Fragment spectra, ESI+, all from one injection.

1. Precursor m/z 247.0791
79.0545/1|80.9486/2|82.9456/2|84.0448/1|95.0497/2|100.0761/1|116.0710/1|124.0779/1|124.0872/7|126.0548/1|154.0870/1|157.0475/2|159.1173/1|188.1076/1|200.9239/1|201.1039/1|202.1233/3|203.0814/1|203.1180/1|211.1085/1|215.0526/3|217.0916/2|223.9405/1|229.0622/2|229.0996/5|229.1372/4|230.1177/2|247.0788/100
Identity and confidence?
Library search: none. Formula: undetermined. Losses from the precursor: CH4O to 215.0526. Low-mass fragments fit 159.1173 C12H15+, 154.0870 C8H12NO2+, 124.0872 C6H10N3+, 116.0710 C5H10NO2+, 100.0761 C5H10NO+, 95.0497 C6H7O+, 84.0448 C4H6NO+, 79.0545 C6H7+. tR 0.7 min.

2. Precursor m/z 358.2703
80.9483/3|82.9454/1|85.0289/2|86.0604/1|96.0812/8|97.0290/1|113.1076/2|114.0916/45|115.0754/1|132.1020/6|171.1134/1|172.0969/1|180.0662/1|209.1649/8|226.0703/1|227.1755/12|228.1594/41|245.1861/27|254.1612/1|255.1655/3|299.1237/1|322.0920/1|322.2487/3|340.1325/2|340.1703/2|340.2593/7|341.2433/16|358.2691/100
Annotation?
[M+H]+ of C18H35N3O4; best candidate, uncertain: 6-[6-(6-aminohexanoylamino)hexanoylamino]hexanoic acid, NCCCCCC(=O)NCCCCCC(=O)NCCCCCC(=O)O. tR 0.7 min.
Annotated peaks: 358.2691 precursor | 245.1861 C12H25N2O3+ (C6H11NO lost) | 228.1594 C12H22NO3+ (C6H14N2O lost) | 227.1755 C12H23N2O2+ (C6H13NO2 lost) | 209.1649 C12H21N2O+ (C6H15NO3 lost) | 132.1020 C6H14NO2+ | 114.0916 C6H12NO+ | 113.1076 C6H13N2+ | 96.0812 C6H10N+
Ranked candidates for C18H35N3O4 [M+H]+: 6-[6-(6-aminohexanoylamino)hexanoylamino]hexanoic acid, NCCCCCC(=O)NCCCCCC(=O)NCCCCCC(=O)O, p=70% | not listed, p=30%

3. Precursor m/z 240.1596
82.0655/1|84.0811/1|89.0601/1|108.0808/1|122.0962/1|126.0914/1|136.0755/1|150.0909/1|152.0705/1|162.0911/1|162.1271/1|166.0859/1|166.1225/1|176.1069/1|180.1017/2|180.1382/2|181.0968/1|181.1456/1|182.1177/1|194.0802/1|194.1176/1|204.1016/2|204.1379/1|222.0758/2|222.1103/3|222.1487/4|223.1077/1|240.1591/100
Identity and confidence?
Tentative composition C13H22NO3+. tR 0.7 min.
Annotated peaks: 240.1591 precursor | 222.1487 C13H20NO2+ (H2O lost) | 204.1379 C13H18NO+ (2 H2O lost) | 194.1176 C11H16NO2+ (C2H6O lost) | 182.1177 C10H16NO2+ (C3H6O lost) | 180.1382 C11H18NO+ (C2H4O2 lost) | 180.1017 C10H14NO2+ (C3H8O lost) | 176.1069 C11H14NO+ (C2H8O2 lost) | 166.1225 C10H16NO+ (C3H6O2 lost) | 166.0859 C9H12NO2+ (C4H10O lost) | 162.0911 C10H12NO+ (C3H10O2 lost) | 152.0705 C8H10NO2+ (C5H12O lost) | 150.0909 C9H12NO+ (C4H10O2 lost) | 136.0755 C8H10NO+ (C5H12O2 lost) | 126.0914 C7H12NO+ (C6H10O2 lost) | 122.0962 C8H12N+ (C5H10O3 lost) | 108.0808 C7H10N+ (C6H12O3 lost) | 84.0811 C5H10N+ (C8H12O3 lost) | 82.0655 C5H8N+ (C8H14O3 lost)

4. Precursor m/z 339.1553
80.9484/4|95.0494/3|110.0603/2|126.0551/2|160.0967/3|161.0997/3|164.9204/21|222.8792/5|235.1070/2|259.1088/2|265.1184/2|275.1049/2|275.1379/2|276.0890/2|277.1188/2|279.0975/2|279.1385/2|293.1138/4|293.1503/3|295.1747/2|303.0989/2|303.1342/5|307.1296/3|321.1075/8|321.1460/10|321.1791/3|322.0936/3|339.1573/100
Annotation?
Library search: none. Formula: undetermined. Losses from the precursor: H2O to 321.1460, CH4O to 307.1296, 2 H2O to 303.1342, C2H6O to 293.1138. Low-mass fragments fit 126.0551 C6H8NO2+, 110.0603 C6H8NO+, 95.0494 C6H7O+. tR 0.7 min.

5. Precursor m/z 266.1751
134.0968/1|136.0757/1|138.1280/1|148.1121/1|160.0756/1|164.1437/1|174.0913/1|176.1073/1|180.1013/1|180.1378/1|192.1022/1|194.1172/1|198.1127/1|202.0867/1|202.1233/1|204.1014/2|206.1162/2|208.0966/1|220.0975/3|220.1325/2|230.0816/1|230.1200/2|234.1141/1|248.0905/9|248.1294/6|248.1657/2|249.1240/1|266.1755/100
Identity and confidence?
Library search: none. Formula: undetermined. Losses from the precursor: H2O to 248.1657, C5H8 to 198.1127. Low-mass fragments fit 164.1437 C11H18N+, 148.1121 C10H14N+, 138.1280 C9H16N+, 136.0757 C8H10NO+, 134.0968 C9H12N+. tR 0.8 min.

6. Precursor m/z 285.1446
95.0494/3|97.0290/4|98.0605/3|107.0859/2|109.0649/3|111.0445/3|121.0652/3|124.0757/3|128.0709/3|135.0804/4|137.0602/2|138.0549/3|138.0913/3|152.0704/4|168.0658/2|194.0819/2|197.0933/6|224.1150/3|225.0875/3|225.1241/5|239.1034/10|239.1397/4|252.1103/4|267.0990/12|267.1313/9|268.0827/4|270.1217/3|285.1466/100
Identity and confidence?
The ion is C13H21N2O5+. Another ion of the same compound would help confirm this. tR 0.9 min.
Annotated peaks: 285.1466 precursor | 270.1217 C12H18N2O5+• | 252.1103 C12H16N2O4+• | 239.1397 C12H19N2O3+ (CH2O2 lost) | 239.1034 C11H15N2O4+ (C2H6O lost) | 225.1241 C11H17N2O3+ (C2H4O2 lost) | 225.0875 C10H13N2O4+ (C3H8O lost) | 197.0933 C9H13N2O3+ (C4H8O2 lost) | 194.0819 C10H12NO3+ (C3H9NO2 lost) | 168.0658 C8H10NO3+ (C5H11NO2 lost) | 152.0704 C8H10NO2+ (C5H11NO3 lost) | 138.0913 C8H12NO+ (C5H9NO4 lost) | 138.0549 C7H8NO2+ (C6H13NO3 lost) | 137.0602 C8H9O2+ (C5H12N2O3 lost) | 135.0804 C9H11O+ (C4H10N2O4 lost) | 128.0709 C6H10NO2+ (C7H11NO3 lost) | 124.0757 C7H10NO+ (C6H11NO4 lost) | 121.0652 C8H9O+ (C5H12N2O4 lost) | 111.0445 C6H7O2+ (C7H14N2O3 lost) | 109.0649 C7H9O+ (C6H12N2O4 lost) | 107.0859 C8H11+ (C5H10N2O5 lost) | 98.0605 C5H8NO+ (C8H13NO4 lost) | 97.0290 C5H5O2+ (C8H16N2O3 lost) | 95.0494 C6H7O+ (C7H14N2O4 lost)

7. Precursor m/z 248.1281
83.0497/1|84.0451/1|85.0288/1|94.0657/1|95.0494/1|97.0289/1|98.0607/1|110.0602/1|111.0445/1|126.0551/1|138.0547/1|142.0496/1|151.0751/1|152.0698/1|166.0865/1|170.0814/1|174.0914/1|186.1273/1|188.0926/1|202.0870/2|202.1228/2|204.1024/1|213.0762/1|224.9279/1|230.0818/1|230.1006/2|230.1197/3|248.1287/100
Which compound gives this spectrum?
Tentative composition C14H18NO3+. Another ion of the same compound would help confirm this. tR 0.9 min.
Annotated peaks: 248.1287 precursor | 204.1024 C12H14NO2+ (C2H4O lost) | 202.1228 C13H16NO+ (CH2O2 lost) | 202.0870 C12H12NO2+ (C2H6O lost) | 186.1273 C13H16N+ (CH2O3 lost) | 174.0914 C11H12NO+ (C3H6O2 lost) | 170.0814 C8H12NO3+ (C6H6 lost) | 166.0865 C9H12NO2+ (C5H6O lost) | 151.0751 C9H11O2+ (C5H7NO lost) | 142.0496 C6H8NO3+ (C8H10 lost) | 138.0547 C7H8NO2+ (C7H10O lost) | 126.0551 C6H8NO2+ (C8H10O lost) | 111.0445 C6H7O2+ (C8H11NO lost) | 110.0602 C6H8NO+ (C8H10O2 lost) | 98.0607 C5H8NO+ (C9H10O2 lost) | 97.0289 C5H5O2+ (C9H13NO lost) | 95.0494 C6H7O+ (C8H11NO2 lost) | 94.0657 C6H8N+ (C8H10O3 lost) | 85.0288 C4H5O2+ (C10H13NO lost) | 84.0451 C4H6NO+ (C10H12O2 lost) | 83.0497 C5H7O+ (C9H11NO2 lost)

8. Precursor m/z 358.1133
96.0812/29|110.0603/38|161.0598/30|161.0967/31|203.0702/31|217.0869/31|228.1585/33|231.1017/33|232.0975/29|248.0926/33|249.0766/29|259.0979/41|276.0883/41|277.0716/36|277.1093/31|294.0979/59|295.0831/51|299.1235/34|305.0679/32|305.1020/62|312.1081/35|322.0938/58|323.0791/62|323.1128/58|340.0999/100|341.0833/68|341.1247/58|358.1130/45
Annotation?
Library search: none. Formula: undetermined. Losses from the precursor: 2 H2O to 322.0938, CH2O2 to 312.1081, CH2O2 + H2O to 294.0979. Low-mass fragments fit 110.0603 C6H8NO+, 96.0812 C6H10N+. tR 1.2 min.

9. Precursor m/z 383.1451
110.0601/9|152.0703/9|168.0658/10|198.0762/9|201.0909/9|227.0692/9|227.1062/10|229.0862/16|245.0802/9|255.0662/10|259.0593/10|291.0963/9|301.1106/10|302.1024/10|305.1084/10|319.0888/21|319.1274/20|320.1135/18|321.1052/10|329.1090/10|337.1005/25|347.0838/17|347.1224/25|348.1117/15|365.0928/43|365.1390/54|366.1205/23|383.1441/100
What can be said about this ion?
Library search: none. Formula: undetermined. Losses from the precursor: NH3 to 366.1205. Low-mass fragments fit 168.0658 C8H10NO3+, 110.0601 C6H8NO+. tR 1.2 min.

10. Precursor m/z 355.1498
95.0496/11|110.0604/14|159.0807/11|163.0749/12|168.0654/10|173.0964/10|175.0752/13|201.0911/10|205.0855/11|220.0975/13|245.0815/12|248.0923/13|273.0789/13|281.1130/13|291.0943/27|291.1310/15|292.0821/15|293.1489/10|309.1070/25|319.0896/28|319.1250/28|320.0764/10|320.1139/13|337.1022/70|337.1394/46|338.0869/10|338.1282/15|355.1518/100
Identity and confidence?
Tentative composition C16H23N2O7+. Another ion of the same compound would help confirm this. tR 1.4 min.
Annotated peaks: 355.1518 precursor | 337.1394 C16H21N2O6+ (H2O lost) | 320.1139 C16H18NO6+ (H2O + NH3 lost) | 292.0821 C14H14NO6+ (C2H9NO lost) | 281.1130 C13H17N2O5+ (C3H6O2 lost) | 248.0923 C13H14NO4+ (C3H9NO3 lost) | 245.0815 C14H13O4+ (C2H10N2O3 lost) | 220.0975 C12H14NO3+ (C4H9NO4 lost) | 201.0911 C13H13O2+ (C3H10N2O5 lost) | 175.0752 C11H11O2+ (C5H12N2O5 lost) | 173.0964 C12H13O+ (C4H10N2O6 lost) | 168.0654 C8H10NO3+ (C8H13NO4 lost) | 163.0749 C10H11O2+ (C6H12N2O5 lost) | 159.0807 C11H11O+ (C5H12N2O6 lost) | 110.0604 C6H8NO+ | 95.0496 C6H7O+

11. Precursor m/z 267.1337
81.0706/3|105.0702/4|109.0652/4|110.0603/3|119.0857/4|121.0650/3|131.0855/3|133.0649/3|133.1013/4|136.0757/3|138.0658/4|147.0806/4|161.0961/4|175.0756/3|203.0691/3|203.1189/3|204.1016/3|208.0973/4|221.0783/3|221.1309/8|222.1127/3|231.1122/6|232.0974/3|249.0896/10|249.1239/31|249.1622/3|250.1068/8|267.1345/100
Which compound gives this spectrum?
Tentative composition C13H19N2O4+. tR 1.7 min.
Annotated peaks: 267.1345 precursor | 249.1239 C13H17N2O3+ (H2O lost) | 232.0974 C13H14NO3+ (H2O + NH3 lost) | 222.1127 C12H16NO3+ (CH3NO lost) | 208.0973 C11H14NO3+ (C2H5NO lost) | 204.1016 C12H14NO2+ (CH5NO2 lost) | 203.1189 C12H15N2O+ (CH2O2 + H2O lost) | 175.0756 C11H11O2+ (C2H8N2O2 lost) | 161.0961 C11H13O+ (C2H6N2O3 lost) | 147.0806 C10H11O+ (C3H8N2O3 lost) | 136.0757 C8H10NO+ (C5H9NO3 lost) | 133.1013 C10H13+ (C3H6N2O4 lost) | 133.0649 C9H9O+ (C4H10N2O3 lost) | 131.0855 C10H11+ (C3H8N2O4 lost) | 121.0650 C8H9O+ (C5H10N2O3 lost) | 119.0857 C9H11+ (C4H8N2O4 lost) | 110.0603 C6H8NO+ (C7H11NO3 lost) | 109.0652 C7H9O+ (C6H10N2O3 lost) | 105.0702 C8H9+ (C5H10N2O4 lost) | 81.0706 C6H9+ (C7H10N2O4 lost)

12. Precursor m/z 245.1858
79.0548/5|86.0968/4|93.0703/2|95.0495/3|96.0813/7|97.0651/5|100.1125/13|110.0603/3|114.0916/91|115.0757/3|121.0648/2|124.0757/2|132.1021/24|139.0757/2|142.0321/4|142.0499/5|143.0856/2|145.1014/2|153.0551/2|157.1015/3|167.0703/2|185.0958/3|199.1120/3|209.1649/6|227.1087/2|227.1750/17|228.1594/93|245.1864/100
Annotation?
[M+H]+ of C12H24N2O3; best candidate, uncertain: N-(6-aminohexanoyl)-6-aminohexanoic acid, NCCCCCC(=O)NCCCCCC(=O)O. Likely class: Fatty Acyls. tR 2.0 min.
Annotated peaks: 245.1864 precursor | 228.1594 C12H22NO3+ (NH3 lost) | 227.1750 C12H23N2O2+ (H2O lost) | 209.1649 C12H21N2O+ (2 H2O lost) | 132.1021 C6H14NO2+ (C6H11NO lost) | 114.0916 C6H12NO+ (C6H13NO2 lost) | 100.1125 C6H14N+ (C6H11NO3 lost) | 97.0651 C6H9O+ (C6H16N2O2 lost) | 96.0813 C6H10N+ (C6H15NO3 lost) | 86.0968 C5H12N+ (C7H13NO3 lost) | 79.0548 C6H7+ (C6H18N2O3 lost)
Ranked candidates for C12H24N2O3 [M+H]+: N-(6-aminohexanoyl)-6-aminohexanoic acid, NCCCCCC(=O)NCCCCCC(=O)O, p=55% | not listed, p=45%

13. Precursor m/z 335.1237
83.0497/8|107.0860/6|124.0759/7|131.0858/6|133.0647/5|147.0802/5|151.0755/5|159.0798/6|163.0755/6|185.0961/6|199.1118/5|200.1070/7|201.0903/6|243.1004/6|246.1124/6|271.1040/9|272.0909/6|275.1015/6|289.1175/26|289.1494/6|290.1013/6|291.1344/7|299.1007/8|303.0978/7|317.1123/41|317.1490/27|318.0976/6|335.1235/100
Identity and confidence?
Tentative composition C16H19N2O6+. tR 2.2 min.
Annotated peaks: 335.1235 precursor | 318.0976 C16H16NO6+ (NH3 lost) | 303.0978 C15H15N2O5+ (CH4O lost) | 291.1344 C15H19N2O4+ (CO2 lost) | 246.1124 C14H16NO3+ (C2H3NO3 lost) | 200.1070 C13H14NO+ (C3H5NO5 lost) | 199.1118 C14H15O+ (C2H4N2O5 lost) | 185.0961 C13H13O+ (C3H6N2O5 lost) | 163.0755 C10H11O2+ (C6H8N2O4 lost) | 151.0755 C9H11O2+ (C7H8N2O4 lost) | 147.0802 C10H11O+ (C6H8N2O5 lost) | 133.0647 C9H9O+ | 131.0858 C10H11+ | 124.0759 C7H10NO+ | 107.0860 C8H11+ | 83.0497 C5H7O+

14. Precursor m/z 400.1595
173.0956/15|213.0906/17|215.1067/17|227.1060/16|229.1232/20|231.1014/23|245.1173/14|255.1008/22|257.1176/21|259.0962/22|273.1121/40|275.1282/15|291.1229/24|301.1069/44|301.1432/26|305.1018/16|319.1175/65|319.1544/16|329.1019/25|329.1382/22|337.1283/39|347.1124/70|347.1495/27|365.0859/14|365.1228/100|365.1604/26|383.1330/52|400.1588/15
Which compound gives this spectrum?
Likely formula C18H22O9 ([M+NH4]+, ion C18H26NO9+). tR 3.5 min.
Annotated peaks: 400.1588 precursor | 347.1124 C18H19O7+ (2 H2O + NH3 lost) | 337.1283 C17H21O7+ (CH5NO2 lost) | 329.1019 C18H17O6+ (H9NO3 lost) | 319.1175 C17H19O6+ (CH7NO3 lost) | 291.1229 C16H19O5+ (C2H7NO4 lost) | 275.1282 C16H19O4+ (C2H7NO5 lost) | 273.1121 C16H17O4+ (C2H9NO5 lost) | 259.0962 C15H15O4+ (C3H11NO5 lost) | 257.1176 C16H17O3+ (C2H9NO6 lost) | 245.1173 C15H17O3+ (C3H9NO6 lost) | 231.1014 C14H15O3+ (C4H11NO6 lost) | 229.1232 C15H17O2+ (C3H9NO7 lost) | 215.1067 C14H15O2+ (C4H11NO7 lost)

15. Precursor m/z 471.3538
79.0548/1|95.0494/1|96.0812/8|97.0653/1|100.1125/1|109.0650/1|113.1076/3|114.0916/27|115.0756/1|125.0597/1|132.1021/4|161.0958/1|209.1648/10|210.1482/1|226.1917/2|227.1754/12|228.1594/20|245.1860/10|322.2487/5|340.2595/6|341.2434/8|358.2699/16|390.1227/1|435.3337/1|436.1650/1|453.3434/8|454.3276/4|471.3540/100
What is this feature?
[M+H]+ of C24H46N4O5, probably NCCCCCC(=O)NCCCCCC(=O)NCCCCCC(=O)NCCCCCC(=O)O. Likely class: Fatty Acyls. tR 3.9 min.
Annotated peaks: 471.3540 precursor | 454.3276 C24H44N3O5+ (NH3 lost) | 453.3434 C24H45N4O4+ (H2O lost) | 435.3337 C24H43N4O3+ (2 H2O lost) | 358.2699 C18H36N3O4+ (*NCCCCCC(=O)NCCCCCC(=O)NCCCCCC(=O)O) | 341.2434 C18H33N2O4+ (*CCCCCC(=O)NCCCCCC(=O)NCCCCCC(=O)O) | 340.2595 C18H34N3O3+ (*C(=O)CCCCCNC(=O)CCCCCNC(=O)CCCCCN) | 245.1860 C12H25N2O3+ (*NCCCCCC(=O)NCCCCCC(=O)O) | 228.1594 C12H22NO3+ (*CCCCCC(=O)NCCCCCC(=O)O) | 227.1754 C12H23N2O2+ (*C(=O)CCCCCNC(=O)CCCCCN) | 226.1917 C12H24N3O+ | 209.1648 C12H21N2O+ | 132.1021 C6H14NO2+ (*NCCCCCC(=O)O) | 114.0916 C6H12NO+ (*C(=O)CCCCCN) | 113.1076 C6H13N2+ | 96.0812 C6H10N+
Ranked candidates for C24H46N4O5 [M+H]+: NCCCCCC(=O)NCCCCCC(=O)NCCCCCC(=O)NCCCCCC(=O)O, p=77% | not listed, p=23%

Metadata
Source given for the study: environmental samples
Instrument: Q Exactive
Preparation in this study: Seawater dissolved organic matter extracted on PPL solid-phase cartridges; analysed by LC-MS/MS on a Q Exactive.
Run details: setting: coastal survey (MBHUI); extract: PPL solid phase extraction; material: seawater dissolved organic matter (PPL extract)
Data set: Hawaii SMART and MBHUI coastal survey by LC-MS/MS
